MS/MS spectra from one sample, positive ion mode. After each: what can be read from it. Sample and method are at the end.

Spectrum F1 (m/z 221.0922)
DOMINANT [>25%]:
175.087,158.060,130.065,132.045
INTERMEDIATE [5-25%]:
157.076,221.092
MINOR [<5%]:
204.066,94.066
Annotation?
[M+H]+ of C11H12N2O3; best candidate, uncertain: Oxindolylalanine, NC(CC1C(=O)Nc2ccccc21)C(=O)O. Likely class: Indoles and derivatives. (p = 0.64). CE 27.5.
Assigned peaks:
m/z 130.065 C9H8N+
m/z 132.045 C8H6NO+
m/z 157.076 C10H9N2+
m/z 158.060 C10H8NO+
m/z 175.087 C10H11N2O+
m/z 204.066 C11H10NO3+
m/z 221.092 C11H13N2O3+ (precursor)
Structure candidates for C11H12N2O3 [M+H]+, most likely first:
Oxindolylalanine, NC(CC1C(=O)Nc2ccccc21)C(=O)O, p=64%
O=C(O)C1CC2c3ccccc3NOC2N1, p=4%
2-(3-amino-2-oxo-3,4-dihydro-1H-quinolin-4-yl)acetic acid, NC1C(=O)Nc2ccccc2C1CC(=O)O, p=4%
O=C(O)C1CC2(O)c3ccccc3NC2N1, p=3%
none of these, p=25%

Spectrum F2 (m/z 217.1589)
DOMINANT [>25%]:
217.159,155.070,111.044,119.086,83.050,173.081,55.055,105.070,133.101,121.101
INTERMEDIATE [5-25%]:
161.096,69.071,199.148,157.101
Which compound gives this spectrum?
Composition C15H21O+; not identified further. (p = 1.00). CE 27.5.
Assigned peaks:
m/z 55.055 C4H7+
m/z 69.071 C5H9+
m/z 83.050 C5H7O+
m/z 105.070 C8H9+
m/z 119.086 C9H11+
m/z 121.101 C9H13+
m/z 133.101 C10H13+
m/z 157.101 C12H13+
m/z 161.096 C11H13O+
m/z 199.148 C15H19+
m/z 217.159 C15H21O+ (precursor)

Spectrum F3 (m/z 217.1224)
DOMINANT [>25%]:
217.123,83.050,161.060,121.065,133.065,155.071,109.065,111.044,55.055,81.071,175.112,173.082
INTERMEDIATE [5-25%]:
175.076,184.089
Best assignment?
[M+H]+ of C14H16O2; a weak lead is 1-(4-methoxyphenyl)-5-methylhexa-1,4-dien-3-one, COc1ccc(C=CC(=O)C=C(C)C)cc1 or something close to it. (p = 0.50). CE 27.5.
Assigned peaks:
m/z 55.055 C4H7+
m/z 81.071 C6H9+
m/z 83.050 C5H7O+
m/z 109.065 C7H9O+
m/z 111.044 C6H7O2+
m/z 121.065 C8H9O+
m/z 133.065 C9H9O+
m/z 161.060 C10H9O2+
m/z 175.076 C11H11O2+
m/z 175.112 C12H15O+
m/z 184.089 C13H12O+•
m/z 217.123 C14H17O2+ (precursor)
Structure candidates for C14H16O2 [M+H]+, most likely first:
1-(4-methoxyphenyl)-5-methylhexa-1,4-dien-3-one, COc1ccc(C=CC(=O)C=C(C)C)cc1, p=39%
3-(4-methoxyphenyl)-1-(1-methylcyclopropyl)prop-2-en-1-one, COc1ccc(C=CC(=O)C2(C)CC2)cc1, p=23%
none of these, p=38%

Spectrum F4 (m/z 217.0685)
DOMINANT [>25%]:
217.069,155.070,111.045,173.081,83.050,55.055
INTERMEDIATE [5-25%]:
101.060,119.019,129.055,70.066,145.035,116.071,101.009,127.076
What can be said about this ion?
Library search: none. No formula scored well. By mass alone: 101.060 C5H9O2+. CE 27.5.

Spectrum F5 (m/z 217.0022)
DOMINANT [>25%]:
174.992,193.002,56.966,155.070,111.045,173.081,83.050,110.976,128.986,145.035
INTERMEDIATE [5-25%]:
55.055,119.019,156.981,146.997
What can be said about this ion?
Reads as calcium adduct ion (CaC6H9O6+). (p = 0.50). CE 27.5.

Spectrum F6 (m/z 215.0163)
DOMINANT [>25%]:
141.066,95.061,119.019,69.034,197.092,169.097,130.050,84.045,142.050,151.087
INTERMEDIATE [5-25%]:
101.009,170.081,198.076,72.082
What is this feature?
Tentative composition C6H8NaO7+. The call may need more than this one scan. Some main peaks are unassigned, so the spectrum may be mixed. CE 27.5.

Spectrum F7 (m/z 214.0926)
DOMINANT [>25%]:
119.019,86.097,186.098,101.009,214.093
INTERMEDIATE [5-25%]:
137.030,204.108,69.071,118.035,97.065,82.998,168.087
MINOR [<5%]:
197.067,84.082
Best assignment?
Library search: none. No formula scored well. Neutral losses: CO to 186.098. CE 27.5.

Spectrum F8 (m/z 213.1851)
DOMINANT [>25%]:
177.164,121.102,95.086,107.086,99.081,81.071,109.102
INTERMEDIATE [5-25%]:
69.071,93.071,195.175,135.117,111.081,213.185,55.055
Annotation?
Likely formula C13H24O2 ([M+H]+, ion C13H25O2+). (p = 0.89). CE 27.5.
Assigned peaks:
m/z 55.055 C4H7+
m/z 69.071 C5H9+
m/z 81.071 C6H9+
m/z 93.071 C7H9+
m/z 95.086 C7H11+
m/z 99.081 C6H11O+
m/z 107.086 C8H11+
m/z 109.102 C8H13+
m/z 111.081 C7H11O+
m/z 135.117 C10H15+
m/z 177.164 C13H21+
m/z 195.175 C13H23O+
m/z 213.185 C13H25O2+ (precursor)

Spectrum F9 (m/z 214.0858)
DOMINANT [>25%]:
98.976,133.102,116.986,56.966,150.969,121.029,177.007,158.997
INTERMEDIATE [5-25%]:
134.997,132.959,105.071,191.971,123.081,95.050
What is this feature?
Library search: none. No formula scored well. By mass alone: 133.102 C10H13+, 123.081 C8H11O+, 105.071 C8H9+. CE 27.5.

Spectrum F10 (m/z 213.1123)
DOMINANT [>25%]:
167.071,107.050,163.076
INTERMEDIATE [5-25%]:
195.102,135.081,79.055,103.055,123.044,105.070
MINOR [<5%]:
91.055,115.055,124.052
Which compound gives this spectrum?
[M+H]+ of C11H16O4; best candidate, uncertain: 4-(3-hydroxypropyl)-2,6-dimethoxyphenol, COc1cc(CCCO)cc(OC)c1O. Likely class: Phenols. (p = 0.67). CE 27.5.
Assigned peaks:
m/z 79.055 C6H7+
m/z 91.055 C7H7+
m/z 103.055 C8H7+
m/z 105.070 C8H9+
m/z 107.050 C7H7O+
m/z 115.055 C9H7+
m/z 123.044 C7H7O2+
m/z 135.081 C9H11O+
m/z 163.076 C10H11O2+
m/z 167.071 C9H11O3+
m/z 195.102 C11H15O3+
Structure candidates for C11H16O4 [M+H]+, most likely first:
4-(3-hydroxypropyl)-2,6-dimethoxyphenol, COc1cc(CCCO)cc(OC)c1O, p=67%
none of these, p=33%

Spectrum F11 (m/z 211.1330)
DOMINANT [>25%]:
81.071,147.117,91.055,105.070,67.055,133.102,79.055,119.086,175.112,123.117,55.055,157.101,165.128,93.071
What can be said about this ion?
A weak lead: FA 12:2;O2, C12H20O4, [M+H-H2O]+. (p = 0.58). CE 27.5.
Assigned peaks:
m/z 55.055 C4H7+
m/z 67.055 C5H7+
m/z 79.055 C6H7+
m/z 81.071 C6H9+
m/z 91.055 C7H7+
m/z 93.071 C7H9+
m/z 105.070 C8H9+
m/z 119.086 C9H11+
m/z 123.117 C9H15+
m/z 133.102 C10H13+
m/z 147.117 C11H15+
m/z 157.101 C12H13+
m/z 165.128 C11H17O+
m/z 175.112 C12H15O+

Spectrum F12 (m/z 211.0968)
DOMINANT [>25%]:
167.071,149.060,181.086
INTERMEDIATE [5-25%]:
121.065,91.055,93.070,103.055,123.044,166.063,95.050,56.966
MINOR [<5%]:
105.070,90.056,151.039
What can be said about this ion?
Tentative composition C11H15O4+. The call may need more than this one scan. (p = 0.84). CE 27.5.
Assigned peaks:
m/z 91.055 C7H7+
m/z 93.070 C7H9+
m/z 95.050 C6H7O+
m/z 103.055 C8H7+
m/z 105.070 C8H9+
m/z 121.065 C8H9O+
m/z 123.044 C7H7O2+
m/z 149.060 C9H9O2+
m/z 151.039 C8H7O3+
m/z 167.071 C9H11O3+
m/z 181.086 C10H13O3+
Structure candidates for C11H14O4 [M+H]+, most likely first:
3-(4-hydroxy-3,5-dimethoxyphenyl)propanal, COc1cc(CCC=O)cc(OC)c1O, p=11%
none of these, p=89%

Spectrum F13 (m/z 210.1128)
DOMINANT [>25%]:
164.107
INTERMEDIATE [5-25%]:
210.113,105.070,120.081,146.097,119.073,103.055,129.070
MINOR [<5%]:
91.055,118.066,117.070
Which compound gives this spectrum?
[M+H]+ of C11H15NO3; best candidate, uncertain: 2-(2-hydroxyethylamino)-3-phenylpropanoic acid, O=C(O)C(Cc1ccccc1)NCCO. Likely class: Carboxylic acids and derivatives. (p = 0.67). CE 27.5.
Assigned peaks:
m/z 103.055 C8H7+
m/z 105.070 C8H9+
m/z 120.081 C8H10N+
m/z 129.070 C10H9+
m/z 146.097 C10H12N+
m/z 164.107 C10H14NO+
m/z 210.113 C11H16NO3+ (precursor)
Structure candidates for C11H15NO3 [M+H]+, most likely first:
2-(2-hydroxyethylamino)-3-phenylpropanoic acid, O=C(O)C(Cc1ccccc1)NCCO, p=67%
none of these, p=33%

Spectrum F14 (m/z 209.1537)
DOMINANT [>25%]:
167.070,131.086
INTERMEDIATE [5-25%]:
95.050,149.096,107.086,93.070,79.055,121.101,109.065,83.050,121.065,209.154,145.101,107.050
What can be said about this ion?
Likely formula C13H20O2 ([M+H]+, ion C13H21O2+). (p = 0.83). CE 27.5.
Assigned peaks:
m/z 79.055 C6H7+
m/z 83.050 C5H7O+
m/z 93.070 C7H9+
m/z 95.050 C6H7O+
m/z 107.050 C7H7O+
m/z 107.086 C8H11+
m/z 109.065 C7H9O+
m/z 121.065 C8H9O+
m/z 121.101 C9H13+
m/z 131.086 C10H11+
m/z 145.101 C11H13+
m/z 149.096 C10H13O+
m/z 209.154 C13H21O2+ (precursor)

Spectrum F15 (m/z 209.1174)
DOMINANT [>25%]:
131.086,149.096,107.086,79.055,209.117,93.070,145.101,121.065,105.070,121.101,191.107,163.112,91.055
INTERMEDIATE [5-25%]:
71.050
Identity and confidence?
[M+H-H2O]+ of C12H18O4; a weak lead is 12-hydroxyjasmonic acid, O=C(O)CC1CCC(=O)C1CC=CCCO or something close to it. (p = 0.64). CE 27.5.
Assigned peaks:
m/z 71.050 C4H7O+
m/z 79.055 C6H7+
m/z 91.055 C7H7+
m/z 93.070 C7H9+
m/z 105.070 C8H9+
m/z 107.086 C8H11+
m/z 121.065 C8H9O+
m/z 121.101 C9H13+
m/z 131.086 C10H11+
m/z 145.101 C11H13+
m/z 149.096 C10H13O+
m/z 163.112 C11H15O+
m/z 191.107 C12H15O2+
m/z 209.117 C12H17O3+ (precursor)
Structure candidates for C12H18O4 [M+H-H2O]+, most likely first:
12-hydroxyjasmonic acid, O=C(O)CC1CCC(=O)C1CC=CCCO, p=23%
4'-hydroxyjasmonic acid, CC(O)C=CCC1C(=O)CCC1CC(=O)O, p=6%
none of these, p=71%

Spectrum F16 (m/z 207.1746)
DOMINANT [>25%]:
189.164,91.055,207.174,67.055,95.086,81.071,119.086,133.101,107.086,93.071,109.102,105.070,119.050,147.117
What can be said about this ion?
Likely formula C14H22O ([M+H]+, ion C14H23O+). (p = 0.81). CE 27.5.
Assigned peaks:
m/z 67.055 C5H7+
m/z 81.071 C6H9+
m/z 91.055 C7H7+
m/z 93.071 C7H9+
m/z 95.086 C7H11+
m/z 105.070 C8H9+
m/z 107.086 C8H11+
m/z 109.102 C8H13+
m/z 119.086 C9H11+
m/z 133.101 C10H13+
m/z 147.117 C11H15+
m/z 189.164 C14H21+
m/z 207.174 C14H23O+ (precursor)

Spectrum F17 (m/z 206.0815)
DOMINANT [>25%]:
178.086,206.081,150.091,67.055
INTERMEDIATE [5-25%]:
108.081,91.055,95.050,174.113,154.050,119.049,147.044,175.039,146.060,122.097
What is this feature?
Tentative composition C11H12NO3+. (p = 0.78). CE 27.5.
Assigned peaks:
m/z 67.055 C5H7+
m/z 91.055 C7H7+
m/z 95.050 C6H7O+
m/z 108.081 C7H10N+
m/z 119.049 C8H7O+
m/z 122.097 C8H12N+
m/z 146.060 C9H8NO+
m/z 147.044 C9H7O2+
m/z 150.091 C9H12NO+
m/z 154.050 C7H8NO3+
m/z 175.039 C10H7O3+
m/z 178.086 C10H12NO2+
m/z 206.081 C11H12NO3+ (precursor)

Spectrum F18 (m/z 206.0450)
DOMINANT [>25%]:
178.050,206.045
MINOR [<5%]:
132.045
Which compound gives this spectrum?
[M+H]+ of C10H7NO4; best candidate, uncertain: xanthurenic acid, O=C(O)c1cc(O)c2cccc(O)c2n1. Likely class: Quinolines and derivatives. (p = 0.65). CE 27.5.
Assigned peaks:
m/z 178.050 C9H8NO3+
m/z 206.045 C10H8NO4+ (precursor)
Structure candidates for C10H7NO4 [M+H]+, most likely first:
xanthurenic acid, O=C(O)c1cc(O)c2cccc(O)c2n1, p=65%
6-hydroxykynurenic acid, O=C(O)c1cc(=O)c2cc(O)ccc2[nH]1, p=4%
none of these, p=31%

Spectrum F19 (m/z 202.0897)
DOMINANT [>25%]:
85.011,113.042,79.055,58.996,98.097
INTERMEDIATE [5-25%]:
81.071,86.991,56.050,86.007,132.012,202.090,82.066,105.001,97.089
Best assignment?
Likely formula C9H15NO2S ([M+H]+, ion C9H16NO2S+). Likely class: Carboxylic acids and derivatives. (p = 0.73). CE 27.5.
Assigned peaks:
m/z 56.050 C3H6N+
m/z 58.996 C2H3S+
m/z 79.055 C6H7+
m/z 81.071 C6H9+
m/z 82.066 C5H8N+
m/z 85.011 C4H5S+
m/z 86.007 C3H4NS+
m/z 86.991 C3H3OS+
m/z 98.097 C6H12N+
m/z 105.001 C3H5O2S+
m/z 113.042 C6H9S+
m/z 132.012 C4H6NO2S+
m/z 202.090 C9H16NO2S+ (precursor)
Structure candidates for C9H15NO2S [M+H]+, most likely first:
C=CCCCC1NC(C(=O)O)CS1 (in silico), p=14%
none of these, p=86%

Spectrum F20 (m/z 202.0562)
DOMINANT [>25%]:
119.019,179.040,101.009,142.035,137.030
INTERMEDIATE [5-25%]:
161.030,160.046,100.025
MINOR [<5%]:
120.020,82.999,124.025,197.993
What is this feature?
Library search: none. No formula scored well. Neutral losses: C2H2O to 160.046, C2H4O2 to 142.035. CE 27.5.

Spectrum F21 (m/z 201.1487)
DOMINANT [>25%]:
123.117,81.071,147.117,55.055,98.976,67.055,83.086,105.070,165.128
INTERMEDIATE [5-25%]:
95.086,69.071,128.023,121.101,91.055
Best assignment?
Likely formula C11H20O3 ([M+H]+, ion C11H21O3+). (p = 0.82). CE 27.5.
Assigned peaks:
m/z 55.055 C4H7+
m/z 67.055 C5H7+
m/z 69.071 C5H9+
m/z 81.071 C6H9+
m/z 83.086 C6H11+
m/z 91.055 C7H7+
m/z 95.086 C7H11+
m/z 105.070 C8H9+
m/z 121.101 C9H13+
m/z 123.117 C9H15+
m/z 147.117 C11H15+
m/z 165.128 C11H17O+

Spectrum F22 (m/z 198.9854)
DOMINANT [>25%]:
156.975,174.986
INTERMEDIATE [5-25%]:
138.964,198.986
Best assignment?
Likely inorganic or metal-containing ion. (p = 0.80). CE 27.5.

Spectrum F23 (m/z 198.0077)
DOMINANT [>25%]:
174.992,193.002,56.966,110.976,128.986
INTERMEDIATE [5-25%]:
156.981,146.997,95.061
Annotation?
Reads as calcium adduct ion (CaC6H8NO4+). (p = 0.94). CE 27.5.

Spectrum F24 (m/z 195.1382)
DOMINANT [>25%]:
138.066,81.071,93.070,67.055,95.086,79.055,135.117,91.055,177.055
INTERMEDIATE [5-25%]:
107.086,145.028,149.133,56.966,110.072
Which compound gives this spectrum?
Composition C12H19O2+; not identified further. (p = 1.00). CE 27.5.
Assigned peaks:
m/z 67.055 C5H7+
m/z 79.055 C6H7+
m/z 81.071 C6H9+
m/z 91.055 C7H7+
m/z 93.070 C7H9+
m/z 95.086 C7H11+
m/z 107.086 C8H11+
m/z 135.117 C10H15+
m/z 149.133 C11H17+

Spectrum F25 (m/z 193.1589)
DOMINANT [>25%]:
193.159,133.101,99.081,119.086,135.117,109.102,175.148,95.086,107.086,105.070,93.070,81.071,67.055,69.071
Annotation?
Likely formula C13H20O ([M+H]+, ion C13H21O+). (p = 0.75). CE 27.5.
Assigned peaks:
m/z 67.055 C5H7+
m/z 69.071 C5H9+
m/z 81.071 C6H9+
m/z 93.070 C7H9+
m/z 95.086 C7H11+
m/z 99.081 C6H11O+
m/z 105.070 C8H9+
m/z 107.086 C8H11+
m/z 109.102 C8H13+
m/z 119.086 C9H11+
m/z 133.101 C10H13+
m/z 135.117 C10H15+
m/z 175.148 C13H19+
m/z 193.159 C13H21O+ (precursor)
Structure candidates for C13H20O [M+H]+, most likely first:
Ionone, CC(=O)C=CC1C(C)=CCCC1(C)C, p=9%
1-(3-methyl-6-prop-1-en-2-ylcyclohex-2-en-1-yl)propan-2-one, C=C(C)C1CCC(C)=CC1CC(C)=O, p=5%
pseudoionone, CC(=O)C=CC=C(C)CCC=C(C)C, p=4%
none of these, p=82%

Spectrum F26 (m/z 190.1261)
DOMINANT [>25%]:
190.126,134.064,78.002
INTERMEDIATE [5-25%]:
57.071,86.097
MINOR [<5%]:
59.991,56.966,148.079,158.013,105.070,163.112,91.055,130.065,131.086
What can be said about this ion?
Likely formula C9H19NOS ([M+H]+, ion C9H20NOS+). (p = 0.83). CE 27.5.
Assigned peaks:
m/z 57.071 C4H9+
m/z 59.991 CH2NS+
m/z 78.002 CH4NOS+
m/z 86.097 C5H12N+
m/z 91.055 C7H7+
m/z 134.064 C5H12NOS+
m/z 148.079 C6H14NOS+
m/z 190.126 C9H20NOS+ (precursor)

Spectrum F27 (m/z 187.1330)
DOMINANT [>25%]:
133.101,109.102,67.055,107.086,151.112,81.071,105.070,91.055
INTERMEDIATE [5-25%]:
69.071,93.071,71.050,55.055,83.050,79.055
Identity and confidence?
Likely formula C10H18O3 ([M+H]+, ion C10H19O3+). (p = 0.82). CE 27.5.
Assigned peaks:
m/z 55.055 C4H7+
m/z 67.055 C5H7+
m/z 69.071 C5H9+
m/z 71.050 C4H7O+
m/z 79.055 C6H7+
m/z 81.071 C6H9+
m/z 83.050 C5H7O+
m/z 91.055 C7H7+
m/z 93.071 C7H9+
m/z 105.070 C8H9+
m/z 107.086 C8H11+
m/z 109.102 C8H13+
m/z 133.101 C10H13+
m/z 151.112 C10H15O+

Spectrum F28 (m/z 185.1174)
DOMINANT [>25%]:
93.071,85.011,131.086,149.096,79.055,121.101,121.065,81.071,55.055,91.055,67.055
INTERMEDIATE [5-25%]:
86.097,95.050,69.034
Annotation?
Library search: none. No formula scored well. Neutral losses: 2 H2O to 149.096, 3 H2O to 131.086, CH2O2 + H2O to 121.101. By mass alone: 121.101 C9H13+. CE 27.5.

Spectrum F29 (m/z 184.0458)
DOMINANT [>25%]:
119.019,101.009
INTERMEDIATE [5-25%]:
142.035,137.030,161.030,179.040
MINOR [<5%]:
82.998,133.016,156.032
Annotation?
Reads as magnesium adduct ion (MgC6H10NO4+). (p = 0.63). CE 27.5.

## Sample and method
Organism listed for the study: Rhynchosia volubilis
Mass spectrometer: Q Exactive
Project: Reference metabolome of Rhynchosia volubilis, several tissues, redundant spectra removed
